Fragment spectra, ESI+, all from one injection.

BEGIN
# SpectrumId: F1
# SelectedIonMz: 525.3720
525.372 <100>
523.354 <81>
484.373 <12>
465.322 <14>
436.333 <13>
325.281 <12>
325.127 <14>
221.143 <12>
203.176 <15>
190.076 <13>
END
Not annotated. Retention 7.9 min.

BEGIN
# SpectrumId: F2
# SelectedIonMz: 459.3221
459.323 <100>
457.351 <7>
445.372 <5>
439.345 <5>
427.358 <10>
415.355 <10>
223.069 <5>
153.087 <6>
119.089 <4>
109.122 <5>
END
Best ion formula, uncertain: C30H44NaO2+. Another ion of the same compound would help confirm this. Retention 8.2 min.

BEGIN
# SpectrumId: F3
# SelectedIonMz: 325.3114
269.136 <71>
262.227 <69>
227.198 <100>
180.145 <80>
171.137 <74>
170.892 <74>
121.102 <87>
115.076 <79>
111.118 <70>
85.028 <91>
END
Best ion formula, uncertain: C21H41O2+. This scan alone may not settle the call. Some main peaks are unassigned, so the spectrum may be mixed. Retention 8.5 min.

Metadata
Sample origin: Homo sapiens
Acquired on: maXis (Bruker Daltonics maXis series)
Preparation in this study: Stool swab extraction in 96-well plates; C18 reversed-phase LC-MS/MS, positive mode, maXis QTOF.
Material: human stool
Project: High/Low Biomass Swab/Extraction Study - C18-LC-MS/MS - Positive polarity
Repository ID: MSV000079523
